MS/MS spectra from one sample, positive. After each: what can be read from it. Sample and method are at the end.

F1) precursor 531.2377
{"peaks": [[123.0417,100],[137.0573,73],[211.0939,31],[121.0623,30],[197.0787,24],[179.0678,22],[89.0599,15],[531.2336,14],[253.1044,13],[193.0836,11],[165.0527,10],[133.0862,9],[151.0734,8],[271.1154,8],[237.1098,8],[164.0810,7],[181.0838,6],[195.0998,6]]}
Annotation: Small ions: 133.0862 C6H13O3+, 89.0599 C4H9O2+. Tentative formulas, best first: C27H40NaO7S+ (score 0.11, explains 100%). Retention 5.6 min.

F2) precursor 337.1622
{"peaks": [[337.1624,100,"precursor"],[123.0415,24],[277.1424,19],[163.0733,19,"C8H12NaO2+"],[279.1202,14,"C13H20NaO5+ (loss of C3H6O)"],[177.0887,10,"C9H14NaO2+"],[223.0947,10,"C10H16NaO4+"],[123.0803,8],[235.1302,7,"C12H20NaO3+"],[125.0206,6,"C4H6NaO3+"],[279.1539,6],[181.0839,6,"C8H14NaO3+"],[219.0994,6,"C11H16NaO3+"],[165.0900,5],[221.1147,5,"C11H18NaO3+"],[165.0520,5,"C7H10NaO3+"],[193.0834,5,"C9H14NaO3+"],[273.0788,4]]}
Annotation: Ion C16H26NaO6+, likely [M+Na]+ of C16H26O6; structure open. Retention 5.2 min.

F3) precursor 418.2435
{"peaks": [[97.0649,100,"C6H9O+"],[99.0441,75,"C5H7O2+"],[123.0805,62],[113.0597,49,"C6H9O2+"],[111.0806,38,"C7H11O+"],[95.0857,30,"C7H11+"],[101.0599,29,"C5H9O2+"],[109.0651,27,"C7H9O+"],[121.1013,21,"C9H13+"],[137.0962,20,"C9H13O+"],[115.0752,20,"C6H11O2+"],[99.0806,20,"C6H11O+"],[109.1010,19,"C8H13+"],[125.0963,19,"C8H13O+"],[93.0699,17,"C7H9+"],[107.0856,16,"C8H11+"],[141.0910,15,"C8H13O2+"],[85.0285,15,"C4H5O2+"]]}
Annotation: Best ion formula, uncertain: C20H36NO8+. Retention 5.6 min.

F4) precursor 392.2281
{"peaks": [[113.0598,100,"C6H9O2+"],[97.0649,82,"C6H9O+"],[99.0441,50,"C5H7O2+"],[111.0806,37,"C7H11O+"],[101.0596,36,"C5H9O2+"],[149.0233,33,"C8H5O3+"],[123.0806,32],[115.0751,28,"C6H11O2+"],[150.0271,26],[95.0855,24,"C7H11+"],[109.0649,22,"C7H9O+"],[127.0755,21,"C7H11O2+"],[99.0804,20,"C6H11O+"],[131.0703,19,"C6H11O3+"],[121.1013,15,"C9H13+"],[85.0285,15,"C4H5O2+"],[95.0492,15,"C6H7O+"],[109.1012,14,"C8H13+"]]}
Annotation: Best ion formula, uncertain: C18H34NO8+. Retention 5.3 min.

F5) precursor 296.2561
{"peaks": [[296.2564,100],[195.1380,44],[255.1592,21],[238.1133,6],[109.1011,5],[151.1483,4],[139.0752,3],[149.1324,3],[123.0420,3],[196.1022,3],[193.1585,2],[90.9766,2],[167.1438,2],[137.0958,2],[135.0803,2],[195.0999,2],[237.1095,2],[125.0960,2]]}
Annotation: No annotation. Retention 5.3 min.

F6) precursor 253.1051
{"peaks": [[123.0417,100],[253.1047,60,"precursor"],[137.0576,39],[195.0998,37,"C9H16NaO3+ (loss of C2H2O2)"],[179.0681,34,"C8H12NaO3+ (loss of C3H6O2)"],[123.0804,16],[121.0625,12,"C6H10NaO+"],[125.0211,11,"C4H6NaO3+"],[111.0806,10,"C7H11O+"],[181.0835,10,"C8H14NaO3+ (loss of C3H4O2)"],[97.0649,9,"C6H9O+"],[115.0754,9,"C6H11O2+"],[109.1010,8,"C8H13+"],[175.1116,8],[107.0857,7,"C8H11+"],[137.0961,7,"C9H13O+"],[135.0802,6,"C9H11O+"],[193.1228,5]]}
Annotation: Ion C11H18NaO5+, likely [M+Na]+ of C11H18O5; structure open. Retention 5.3 min.

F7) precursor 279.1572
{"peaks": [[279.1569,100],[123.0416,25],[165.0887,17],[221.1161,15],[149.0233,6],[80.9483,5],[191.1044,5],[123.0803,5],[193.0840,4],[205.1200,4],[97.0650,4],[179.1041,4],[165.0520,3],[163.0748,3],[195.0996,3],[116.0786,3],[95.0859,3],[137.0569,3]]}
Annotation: Small ions: 97.0650 C6H9O+, 95.0859 C7H11+. Retention 5.2 min.

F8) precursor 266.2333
{"peaks": [[115.1119,100,"C7H15O+ from *C(C)COCCCC"],[173.1538,94,"C10H21O2+ from *C(C)COC(C)COCCCC"],[249.2063,57,"C13H29O4+ (loss of NH3)"],[117.0911,30,"C6H13O2+ from *CC(C)OCC(C)O"],[97.1014,8,"C7H13+"],[101.0963,7,"C6H13O+"],[123.0805,4],[231.1940,3],[101.0599,3],[99.0803,2]]}
Annotation: [M+NH4]+ of C13H28O4, probably Tri(propylene glycol) butyl ether, CCCCOCC(C)OCC(C)OCC(C)O. Class: Organooxygen compounds. Retention 5.3 min.
Possible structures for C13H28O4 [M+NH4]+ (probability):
Tri(propylene glycol) butyl ether, CCCCOCC(C)OCC(C)OCC(C)O (71%)
3-[3-(3-butoxypropoxy)propoxy]propan-1-ol, CCCCOCCCOCCCOCCCO (8%)
something else (21%)

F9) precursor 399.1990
{"peaks": [[123.0417,100],[399.2000,62,"precursor"],[137.0574,41],[237.1101,32,"C11H18NaO4+"],[193.0834,24,"C9H14NaO3+"],[195.0993,23,"C9H16NaO3+"],[181.0836,20,"C8H14NaO3+"],[251.1256,19,"C12H20NaO4+"],[197.0786,19,"C8H14NaO4+"],[211.0943,17,"C9H16NaO4+"],[311.1470,16,"C14H24NaO6+ (loss of C4H8O2)"],[209.0785,15,"C9H14NaO4+"],[121.0622,14,"C6H10NaO+"],[223.0936,11,"C10H16NaO4+"],[123.0808,11],[239.1247,9,"C11H20NaO4+"],[179.0683,9,"C8H12NaO3+"],[101.0600,8,"C5H9O2+"]]}
Annotation: Ion C18H32NaO8+, likely [M+Na]+ of C18H32O8; structure open. Retention 5.3 min.

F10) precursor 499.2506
{"peaks": [[123.0418,100],[499.2480,41,"precursor"],[181.0837,40,"C8H14NaO3+"],[226.9519,39],[90.9767,38],[237.1098,34,"C11H18NaO4+"],[137.0574,34],[158.9640,29],[195.1000,19,"C9H16NaO3+"],[311.1476,17,"C14H24NaO6+"],[179.0681,16,"C8H12NaO3+"],[177.0890,14,"C9H14NaO2+"],[197.0780,14,"C8H14NaO4+"],[235.1310,13,"C12H20NaO3+"],[193.0838,12,"C9H14NaO3+"],[369.1898,12],[309.1671,12,"C15H26NaO5+"],[295.1518,12,"C14H24NaO5+"]]}
Annotation: Best ion formula, uncertain: C23H40NaO10+. Retention 5.6 min.

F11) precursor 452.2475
{"peaks": [[311.2582,100,"C19H35O3+"],[99.0441,52,"C5H7O2+"],[97.0649,41,"C6H9O+"],[113.0597,23,"C6H9O2+"],[85.0649,18,"C5H9O+"],[95.0856,17,"C7H11+"],[123.0806,14],[111.0804,13,"C7H11O+"],[81.0701,11,"C6H9+"],[101.0597,10,"C5H9O2+"],[121.1014,10,"C9H13+"],[93.0699,9,"C7H9+"],[452.2502,9,"precursor"],[141.0910,9,"C8H13O2+"],[115.0756,8,"C6H11O2+"],[83.0856,7,"C6H11+"],[135.1170,7,"C10H15+"],[97.1011,7,"C7H13+"]]}
Annotation: Best ion formula, uncertain: C20H38NO10+. Another ion of the same compound would help confirm this. Retention 5.6 min.

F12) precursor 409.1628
{"peaks": [[409.1625,100,"precursor"],[237.1100,15,"C11H18NaO4+"],[123.0418,13],[179.0677,5,"C8H12NaO3+"],[195.0998,5,"C9H16NaO3+"],[181.0837,5,"C8H14NaO3+"],[123.0804,4],[177.0892,4,"C9H14NaO2+"],[179.1044,4,"C9H16NaO2+"],[221.1140,4],[351.1788,3],[193.0836,3,"C9H14NaO3+"],[235.1309,3,"C12H20NaO3+"],[335.1832,3],[251.1246,3,"C12H20NaO4+"],[295.1515,3],[349.1987,3],[97.0647,2,"C6H9O+"]]}
Annotation: Best ion formula, uncertain: C22H26NaO6+. Retention 5.4 min.

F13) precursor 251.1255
{"peaks": [[251.1256,100,"precursor"],[193.0836,78,"C9H14NaO3+ (loss of C3H6O)"],[123.0806,11],[177.0312,6],[233.0569,5],[123.0421,4],[161.0359,3],[159.1164,3,"C12H15+ (loss of H5NaO4)"],[121.1011,3,"C9H13+"],[159.0204,3],[233.1155,3],[205.1222,3],[193.1221,2],[187.1488,2],[85.0649,2],[119.0857,2],[125.0600,2],[147.1169,2]]}
Annotation: Best ion formula, uncertain: C12H20NaO4+. Retention 5.4 min.

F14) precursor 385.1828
{"peaks": [[123.0417,100],[385.1821,75,"precursor"],[137.0574,56],[237.1100,49,"C11H18NaO4+"],[197.0782,41,"C8H14NaO4+"],[311.1466,30,"C14H24NaO6+ (loss of C3H6O2)"],[181.0837,21,"C8H14NaO3+"],[255.1201,20,"C11H20NaO5+"],[123.0803,18],[177.0892,14,"C9H14NaO2+"],[97.0650,13,"C6H9O+"],[179.0677,13,"C8H12NaO3+"],[195.0998,12,"C9H16NaO3+"],[121.0628,11,"C6H10NaO+"],[179.1039,9,"C9H16NaO2+"],[115.0759,9,"C6H11O2+"],[99.0441,8,"C5H7O2+"],[193.0834,8,"C9H14NaO3+"]]}
Annotation: Best ion formula, uncertain: C17H30NaO8+. Retention 5.4 min.

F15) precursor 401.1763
{"peaks": [[123.0416,100],[137.0572,64],[197.0786,41,"C8H14NaO4+"],[89.0597,36,"C4H9O2+"],[211.0946,29,"C9H16NaO4+"],[271.1154,21,"C11H20NaO6+"],[133.0858,18,"C6H13O3+"],[401.1747,17,"precursor"],[181.0837,16,"C8H14NaO3+"],[121.0626,15,"C6H10NaO+"],[179.0682,13,"C8H12NaO3+"],[253.1040,12,"C11H18NaO5+"],[139.0732,11,"C6H12NaO2+"],[237.1096,11,"C11H18NaO4+"],[195.0995,10,"C9H16NaO3+"],[327.1414,10,"C14H24NaO7+ (loss of C3H6O2)"],[97.0648,9,"C6H9O+"],[101.0597,8,"C5H9O2+"]]}
Annotation: Ion C17H30NaO9+, likely [M+Na]+ of C17H30O9; structure open. Retention 5.2 min.

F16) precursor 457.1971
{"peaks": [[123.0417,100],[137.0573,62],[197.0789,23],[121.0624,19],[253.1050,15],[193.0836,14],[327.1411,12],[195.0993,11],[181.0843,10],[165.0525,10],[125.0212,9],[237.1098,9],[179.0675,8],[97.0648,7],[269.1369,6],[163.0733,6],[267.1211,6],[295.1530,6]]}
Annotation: Small ions: 97.0648 C6H9O+. Retention 5.5 min.

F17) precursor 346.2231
{"peaks": [[97.0649,100,"C6H9O+"],[113.0598,97,"C6H9O2+"],[99.0442,80,"C5H7O2+"],[123.0806,60],[101.0598,57,"C5H9O2+"],[111.0806,53,"C7H11O+"],[95.0856,37,"C7H11+"],[109.1013,27,"C8H13+"],[137.0959,25,"C9H13O+"],[95.0493,24,"C6H7O+"],[151.1118,21,"C10H15O+"],[139.0754,21,"C8H11O2+"],[121.1013,19,"C9H13+"],[93.0701,19,"C7H9+"],[115.0756,18,"C6H11O2+"],[81.0702,17,"C6H9+"],[90.9769,16],[107.0856,16,"C8H11+"]]}
Annotation: Ion C17H32NO6+, likely [M+NH4]+ of C17H28O6; structure open. Retention 5.4 min.

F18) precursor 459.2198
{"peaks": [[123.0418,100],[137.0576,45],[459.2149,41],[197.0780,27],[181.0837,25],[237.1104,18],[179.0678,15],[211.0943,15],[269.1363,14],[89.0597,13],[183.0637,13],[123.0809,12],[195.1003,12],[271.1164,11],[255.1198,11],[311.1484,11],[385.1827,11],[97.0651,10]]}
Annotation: Reads as magnesium adduct ion (MgC16H38N3O8Cl+). Retention 5.4 min.

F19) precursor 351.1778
{"peaks": [[351.1782,100,"precursor"],[293.1360,59,"C14H22NaO5+ (loss of C3H6O)"],[123.0417,25],[235.0943,17,"C11H16NaO4+"],[237.1098,12,"C11H18NaO4+"],[233.1140,10],[193.0837,9,"C9H14NaO3+"],[179.0681,8,"C8H12NaO3+"],[235.1307,8,"C12H20NaO3+"],[177.0892,8,"C9H14NaO2+"],[291.1566,7,"C15H24NaO4+ (loss of C2H4O2)"],[123.0804,7],[277.1780,7,"C15H26NaO3+ (loss of C2H2O3)"],[291.1933,7],[251.1255,5,"C12H20NaO4+"],[221.1152,5,"C11H18NaO3+"],[97.0649,4,"C6H9O+"],[293.1687,4]]}
Annotation: Ion C17H28NaO6+, likely [M+Na]+ of C17H28O6; structure open. Retention 5.6 min.

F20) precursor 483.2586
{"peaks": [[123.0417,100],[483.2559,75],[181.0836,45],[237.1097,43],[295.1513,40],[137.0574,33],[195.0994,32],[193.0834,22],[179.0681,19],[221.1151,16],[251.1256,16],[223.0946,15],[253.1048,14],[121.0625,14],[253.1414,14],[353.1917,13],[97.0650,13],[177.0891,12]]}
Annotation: Small ions: 97.0650 C6H9O+. Retention 5.5 min.

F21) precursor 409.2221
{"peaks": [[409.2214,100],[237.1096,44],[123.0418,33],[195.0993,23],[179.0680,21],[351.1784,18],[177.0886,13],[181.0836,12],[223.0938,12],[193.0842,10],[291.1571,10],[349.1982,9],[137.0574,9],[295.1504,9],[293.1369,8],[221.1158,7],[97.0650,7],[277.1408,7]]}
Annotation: Small ions: 97.0650 C6H9O+. Retention 5.2 min.

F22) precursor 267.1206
{"peaks": [[267.1205,100,"precursor"],[249.0517,26],[209.0788,26,"C9H14NaO4+ (loss of C3H6O)"],[193.0841,19,"C9H14NaO3+ (loss of C3H6O2)"],[123.0807,16],[137.0574,12],[179.0678,10,"C8H12NaO3+ (loss of C4H8O2)"],[109.0651,10,"C7H9O+"],[123.0418,9],[179.1049,9,"C9H16NaO2+ (loss of C3H4O3)"],[209.1171,8,"C12H17O3+ (loss of H3NaO2)"],[169.0857,6,"C9H13O3+ (loss of C3H7NaO2)"],[121.1011,6,"C9H13+"],[113.0597,5,"C6H9O2+"],[231.0419,5],[121.0626,4,"C6H10NaO+"],[169.0470,4,"C6H10NaO4+ (loss of C6H10O)"],[207.0997,4,"C10H16NaO3+ (loss of C2H4O2)"]]}
Annotation: Ion C12H20NaO5+, likely [M+Na]+ of C12H20O5; structure open. Retention 5.2 min.

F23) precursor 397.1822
{"peaks": [[123.0417,100],[193.0836,84,"C9H14NaO3+"],[207.0994,75,"C10H16NaO3+"],[209.0787,68,"C9H14NaO4+"],[397.1821,65,"precursor"],[379.3140,49],[267.1208,45,"C12H20NaO5+"],[137.0576,28],[237.1105,27,"C11H18NaO4+"],[235.0949,19,"C11H16NaO4+"],[121.0629,18,"C6H10NaO+"],[179.0677,17,"C8H12NaO3+"],[323.1465,10,"C15H24NaO6+ (loss of C3H6O2)"],[223.0937,9,"C10H16NaO4+"],[265.1046,8,"C12H18NaO5+"],[181.0828,8,"C8H14NaO3+"],[197.0780,7,"C8H14NaO4+"],[309.1667,7,"C15H26NaO5+ (loss of C3H4O3)"]]}
Annotation: Ion C18H30NaO8+, likely [M+Na]+ of C18H30O8; structure open. This scan alone may not settle the call. Retention 5.3 min.

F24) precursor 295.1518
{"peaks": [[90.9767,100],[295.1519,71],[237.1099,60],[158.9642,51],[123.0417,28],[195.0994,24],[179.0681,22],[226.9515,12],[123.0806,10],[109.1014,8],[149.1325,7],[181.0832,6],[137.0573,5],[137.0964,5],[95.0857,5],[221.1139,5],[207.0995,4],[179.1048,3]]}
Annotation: Best ion formula, uncertain: C14H24NaO5+. Retention 5.5 min.

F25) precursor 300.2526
{"peaks": [[89.0598,100],[133.0860,63],[283.1760,47],[109.1016,22,"C8H13+"],[265.1797,14],[177.1120,14],[219.1747,13,"C15H23O+ (loss of C2H11NO2)"],[95.0855,11,"C7H11+"],[237.1854,11,"C15H25O2+ (loss of C2H9NO)"],[137.0962,10,"C9H13O+"],[97.0648,10,"C6H9O+"],[123.0808,10],[247.1685,9],[103.0391,9,"C4H7O3+"],[113.0600,8,"C6H9O2+"],[109.0649,8,"C7H9O+"],[111.0442,7,"C6H7O2+"],[127.1116,7,"C8H15O+"]]}
Annotation: Best ion formula, uncertain: C17H34NO3+. Retention 5.6 min.

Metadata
Instrument: Q Exactive
Study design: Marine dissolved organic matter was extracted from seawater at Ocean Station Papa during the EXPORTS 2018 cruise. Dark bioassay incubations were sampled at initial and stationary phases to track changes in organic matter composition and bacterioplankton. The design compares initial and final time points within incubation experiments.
This injection: run type: blank
Dataset: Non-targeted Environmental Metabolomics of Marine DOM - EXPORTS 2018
